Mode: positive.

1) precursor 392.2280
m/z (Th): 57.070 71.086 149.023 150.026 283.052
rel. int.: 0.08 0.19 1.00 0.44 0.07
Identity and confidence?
Tentative composition C18H34NO8+. Another ion of the same compound would help confirm this. The spectrum may be mixed. RT 487 s. Collision energy 30.
Peak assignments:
149.023 C8H5O3+
71.086 C5H11+
57.070 C4H9+

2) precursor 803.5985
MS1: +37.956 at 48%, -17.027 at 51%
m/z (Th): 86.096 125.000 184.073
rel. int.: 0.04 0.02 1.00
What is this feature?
Probably PC 36:2;O, C44H84NO9P, as [M+H]+. The selected precursor is its M+1 isotope peak. RT 487 s. Collision energy 30.

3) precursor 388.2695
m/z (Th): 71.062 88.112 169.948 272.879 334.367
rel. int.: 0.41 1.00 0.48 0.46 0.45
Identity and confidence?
Tentative composition C20H38NO6+. A better scan would help confirm this. Some main peaks are unassigned, so the spectrum may be mixed. The spectrum may be mixed. RT 487 s. Collision energy 30.

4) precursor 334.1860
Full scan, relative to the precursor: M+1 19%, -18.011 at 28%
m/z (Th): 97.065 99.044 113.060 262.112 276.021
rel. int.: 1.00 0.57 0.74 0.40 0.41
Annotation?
Likely formula C15H24O7 ([M+NH4]+, ion C15H28NO7+). A better scan would help confirm this. RT 488 s. Collision energy 30.
Peak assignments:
113.060 C6H9O2+
99.044 C5H7O2+
97.065 C6H9O+

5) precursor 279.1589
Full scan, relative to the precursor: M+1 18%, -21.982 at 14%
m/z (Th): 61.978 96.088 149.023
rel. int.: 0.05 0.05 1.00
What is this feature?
Tentative composition C16H23O4+. Class: Benzene and substituted derivatives. RT 488 s. Collision energy 30.
Chance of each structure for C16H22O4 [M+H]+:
Diisobutyl phthalate, CC(C)COC(=O)c1ccccc1C(=O)OCC(C)C (26%)
Dibutyl phthalate, CCCCOC(=O)c1ccccc1C(=O)OCCCC (6%)
Octyl hydrogen phthalate, CCCCCCCCOC(=O)c1ccccc1C(=O)O (4%)
something else (64%)
Peak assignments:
149.023 C8H5O3+

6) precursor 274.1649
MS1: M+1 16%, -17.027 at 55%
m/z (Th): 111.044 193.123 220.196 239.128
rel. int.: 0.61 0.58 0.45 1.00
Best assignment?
Tentative composition C13H24NO5+. RT 488 s. Collision energy 30.
Peak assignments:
239.128 C13H19O4+
193.123 C12H17O2+
111.044 C6H7O2+

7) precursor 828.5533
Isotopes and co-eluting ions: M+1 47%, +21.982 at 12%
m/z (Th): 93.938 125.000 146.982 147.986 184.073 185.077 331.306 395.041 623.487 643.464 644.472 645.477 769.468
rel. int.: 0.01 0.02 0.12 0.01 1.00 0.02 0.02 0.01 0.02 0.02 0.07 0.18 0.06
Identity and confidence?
Tentative composition C46H80NNaO8P+. Class: Glycerophospholipids. RT 488 s. Collision energy 30.
Peak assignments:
146.982 C2H5NaO4P+

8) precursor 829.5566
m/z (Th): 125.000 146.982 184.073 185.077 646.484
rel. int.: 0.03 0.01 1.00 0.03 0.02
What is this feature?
Tentative composition C46H80NNaO8P+. Class: Glycerophospholipids. The selected precursor is its M+1 isotope peak. RT 489 s. Collision energy 30.

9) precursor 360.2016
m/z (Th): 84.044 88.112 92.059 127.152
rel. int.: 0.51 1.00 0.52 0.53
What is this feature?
Tentative composition C17H30NO7+. A better scan would help confirm this. The spectrum may be mixed. RT 489 s. Collision energy 30.
Peak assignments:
88.112 C5H14N+
84.044 C4H6NO+

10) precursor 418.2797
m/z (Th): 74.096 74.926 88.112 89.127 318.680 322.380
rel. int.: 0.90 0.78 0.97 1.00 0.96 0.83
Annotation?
Tentative composition C21H40NO7+. A better scan would help confirm this. Some main peaks are unassigned, so the spectrum may be mixed. The spectrum may be mixed. RT 489 s. Collision energy 30.

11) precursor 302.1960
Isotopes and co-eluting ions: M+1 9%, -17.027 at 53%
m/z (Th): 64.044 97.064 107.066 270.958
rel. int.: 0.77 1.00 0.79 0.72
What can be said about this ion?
Tentative composition C15H28NO5+. A better scan would help confirm this. Some main peaks are unassigned, so the spectrum may be mixed. RT 490 s. Collision energy 30.

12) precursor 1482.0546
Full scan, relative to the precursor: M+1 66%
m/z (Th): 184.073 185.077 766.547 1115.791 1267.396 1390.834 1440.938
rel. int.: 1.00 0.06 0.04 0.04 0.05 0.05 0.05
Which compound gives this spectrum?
Tentative composition C80H152N2NaO16P2+. Another ion of the same compound would help confirm this. RT 490 s. Collision energy 30.

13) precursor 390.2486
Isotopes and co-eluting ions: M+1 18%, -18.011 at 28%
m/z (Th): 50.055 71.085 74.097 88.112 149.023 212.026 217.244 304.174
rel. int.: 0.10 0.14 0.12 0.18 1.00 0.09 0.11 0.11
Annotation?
Small ions: 88.112 C5H14N+, 74.097 C4H12N+, 71.085 C5H11+. RT 490 s. Collision energy 30.

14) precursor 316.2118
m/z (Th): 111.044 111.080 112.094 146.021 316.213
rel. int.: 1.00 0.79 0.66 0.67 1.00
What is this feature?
Tentative composition C16H30NO5+. The spectrum may be mixed. RT 490 s. Collision energy 30.
Peak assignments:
316.213 C16H30NO5+ precursor
111.080 C7H11O+
111.044 C6H7O2+

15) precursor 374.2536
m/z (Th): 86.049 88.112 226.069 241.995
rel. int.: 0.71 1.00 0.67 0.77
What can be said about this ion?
Tentative composition C19H36NO6+. A better scan would help confirm this. Some main peaks are unassigned, so the spectrum may be mixed. The spectrum may be mixed. RT 490 s. Collision energy 30.

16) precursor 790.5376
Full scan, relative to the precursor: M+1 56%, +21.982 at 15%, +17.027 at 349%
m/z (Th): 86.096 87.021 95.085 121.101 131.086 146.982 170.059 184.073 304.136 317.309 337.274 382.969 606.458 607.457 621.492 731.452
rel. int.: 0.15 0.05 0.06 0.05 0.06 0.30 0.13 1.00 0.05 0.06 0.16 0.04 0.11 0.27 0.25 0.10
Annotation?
Likely formula C45H76NO8P ([M+H]+, ion C45H77NO8P+). Class: Glycerophospholipids. RT 492 s. Collision energy 30.
Chance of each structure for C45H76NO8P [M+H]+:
CCC=CCC=CCC=CCC=CCC=CCCCC(=O)OCC(COP(=O)(O)OCCN(C)C)OC(=O)CCCCCCCC=CCC=CCCCCC (20%)
CCC=CCC=CCC=CCC=CCC=CCCCC(=O)OC(COC(=O)CCCCCCCC=CCC=CCCCCC)COP(=O)(O)OCCN(C)C (18%)
something else (62%)
Peak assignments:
337.274 C21H37O3+
184.073 C5H15NO4P+
131.086 C10H11+
121.101 C9H13+
95.085 C7H11+
86.096 C5H12N+

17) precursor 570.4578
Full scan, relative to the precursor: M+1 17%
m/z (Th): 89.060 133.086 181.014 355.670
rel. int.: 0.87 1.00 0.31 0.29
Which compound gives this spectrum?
Likely formula C29H60O9 ([M+NH4]+, ion C29H64NO9+). Class: Organooxygen compounds. A better scan would help confirm this. RT 492 s. Collision energy 30.
Chance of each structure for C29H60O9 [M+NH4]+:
CCCCCCCCCCCCCOCCOCCOCCOCCOCCOCCOCCOCCO (29%)
CC(C)CCCCCCCCCCOCCOCCOCCOCCOCCOCCOCCOCCO (4%)
CCCCCCCCCCCCOCC(C)OCCOCCOCCOCCOCCOCCOCCO (3%)
something else (64%)
Peak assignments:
133.086 C6H13O3+
89.060 C4H9O2+

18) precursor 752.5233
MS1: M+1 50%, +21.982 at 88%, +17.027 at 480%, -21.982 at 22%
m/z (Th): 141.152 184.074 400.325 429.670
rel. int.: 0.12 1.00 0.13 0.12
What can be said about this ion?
Probably PC 34:5, C42H74NO8P, as [M+H]+. RT 492 s. Collision energy 30.
Peak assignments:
184.074 C5H15NO4P+

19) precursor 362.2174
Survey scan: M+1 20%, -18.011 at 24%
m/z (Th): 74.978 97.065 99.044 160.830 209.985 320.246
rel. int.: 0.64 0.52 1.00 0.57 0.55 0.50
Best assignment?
Composition C17H32NO7+; not identified further. A better scan would help confirm this. Some main peaks are unassigned, so the spectrum may be mixed. RT 493 s. Collision energy 30.

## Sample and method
Mass spectrometer: Thermo Orbitrap ID-X Tribrid
Run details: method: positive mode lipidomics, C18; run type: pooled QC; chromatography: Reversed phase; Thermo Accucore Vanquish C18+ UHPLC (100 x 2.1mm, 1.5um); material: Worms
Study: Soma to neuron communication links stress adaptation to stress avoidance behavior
